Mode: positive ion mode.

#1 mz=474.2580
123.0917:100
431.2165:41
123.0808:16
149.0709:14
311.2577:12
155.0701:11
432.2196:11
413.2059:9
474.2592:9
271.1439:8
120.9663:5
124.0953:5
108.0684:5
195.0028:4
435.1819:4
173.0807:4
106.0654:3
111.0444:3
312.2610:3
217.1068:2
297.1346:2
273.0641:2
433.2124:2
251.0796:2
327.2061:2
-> Best ion formula, uncertain: C21H42NNaO7P+. Some main peaks are unassigned, so the spectrum may be mixed. Retention time: 5.6 min.

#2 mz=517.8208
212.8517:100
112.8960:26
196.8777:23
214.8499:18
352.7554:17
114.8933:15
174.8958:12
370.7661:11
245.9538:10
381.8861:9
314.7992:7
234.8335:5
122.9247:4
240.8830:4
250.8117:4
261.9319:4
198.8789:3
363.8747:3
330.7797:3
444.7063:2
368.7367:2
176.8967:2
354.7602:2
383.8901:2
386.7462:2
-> Reads as inorganic or metal-containing ion. Estimated probability 0.65. Retention time: 0.3 min.

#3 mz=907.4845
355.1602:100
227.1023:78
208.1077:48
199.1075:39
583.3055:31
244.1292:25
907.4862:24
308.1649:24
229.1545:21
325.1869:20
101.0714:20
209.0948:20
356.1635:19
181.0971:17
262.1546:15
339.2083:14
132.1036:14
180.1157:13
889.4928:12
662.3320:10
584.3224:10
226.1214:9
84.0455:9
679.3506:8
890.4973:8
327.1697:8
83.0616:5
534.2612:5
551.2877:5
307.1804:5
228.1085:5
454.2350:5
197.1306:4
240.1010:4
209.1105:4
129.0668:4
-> Likely formula C41H66N10O13 ([M+H]+, ion C41H67N10O13+). Estimated probability 0.81. Retention time: 2.4 min.
Annotated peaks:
  84.0455 C4H6NO+
  101.0714 C4H9N2O+
  129.0668 C5H9N2O2+
  180.1157 C11H16O2+•
  181.0971 C9H13N2O2+
  199.1075 C9H15N2O3+
  208.1077 C10H14N3O2+
  209.0948 C13H11N3+•
  227.1023 C10H15N2O4+
  229.1545 C11H21N2O3+
  244.1292 C10H18N3O4+
  262.1546 C14H20N3O2+
  307.1804 C20H23N2O+
  308.1649 C20H22NO2+
  339.2083 C21H27N2O2+
  907.4862 precursor

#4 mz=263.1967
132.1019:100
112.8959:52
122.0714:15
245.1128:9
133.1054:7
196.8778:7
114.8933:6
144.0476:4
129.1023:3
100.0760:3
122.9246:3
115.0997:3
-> Best ion formula, uncertain: C12H27N2O4+. Estimated probability 0.88. Retention time: 0.3 min.
Annotated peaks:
  132.1019 C6H14NO2+

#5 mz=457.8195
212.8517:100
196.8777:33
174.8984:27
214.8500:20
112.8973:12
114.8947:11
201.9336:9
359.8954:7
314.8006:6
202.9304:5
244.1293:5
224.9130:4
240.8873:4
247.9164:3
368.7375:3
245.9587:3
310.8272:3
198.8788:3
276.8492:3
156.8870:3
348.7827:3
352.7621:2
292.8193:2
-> Reads as inorganic or metal-containing ion. Estimated probability 0.65. Retention time: 0.4 min.

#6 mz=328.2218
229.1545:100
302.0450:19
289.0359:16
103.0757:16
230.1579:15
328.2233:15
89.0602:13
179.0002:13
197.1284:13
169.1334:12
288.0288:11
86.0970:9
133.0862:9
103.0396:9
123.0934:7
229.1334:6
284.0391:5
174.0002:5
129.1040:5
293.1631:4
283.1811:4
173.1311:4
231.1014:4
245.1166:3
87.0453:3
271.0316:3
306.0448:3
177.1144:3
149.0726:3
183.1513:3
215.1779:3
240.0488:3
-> Likely formula C16H29N3O4 ([M+H]+, ion C16H30N3O4+). Estimated probability 0.83. Retention time: 2.0 min.
Annotated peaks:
  86.0970 C5H12N+
  103.0396 C4H7O3+
  103.0757 C5H11O2+
  169.1334 C9H17N2O+
  197.1284 C10H17N2O2+
  229.1334 C14H17N2O+ loss of C2H13NO3
  229.1545 C11H21N2O3+ loss of C5H9NO
  328.2233 precursor
Chance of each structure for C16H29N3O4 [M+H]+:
  CCC(C)C(NC(=O)C1CCCN1C(=O)C(N)C(C)C)C(=O)O (38%)
  Diprotin B, CC(C)CC(NC(=O)C1CCCN1C(=O)C(N)C(C)C)C(=O)O (23%)
  none of these (39%)

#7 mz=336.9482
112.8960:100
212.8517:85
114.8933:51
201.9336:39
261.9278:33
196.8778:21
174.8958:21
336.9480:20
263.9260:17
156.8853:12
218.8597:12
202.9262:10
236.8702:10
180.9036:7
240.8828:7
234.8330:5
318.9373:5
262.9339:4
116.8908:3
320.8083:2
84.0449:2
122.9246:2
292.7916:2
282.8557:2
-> Reads as inorganic or metal-containing ion. Estimated probability 0.80. Retention time: 0.3 min.

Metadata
Species: Homo sapiens
Instrument: Q Exactive
Study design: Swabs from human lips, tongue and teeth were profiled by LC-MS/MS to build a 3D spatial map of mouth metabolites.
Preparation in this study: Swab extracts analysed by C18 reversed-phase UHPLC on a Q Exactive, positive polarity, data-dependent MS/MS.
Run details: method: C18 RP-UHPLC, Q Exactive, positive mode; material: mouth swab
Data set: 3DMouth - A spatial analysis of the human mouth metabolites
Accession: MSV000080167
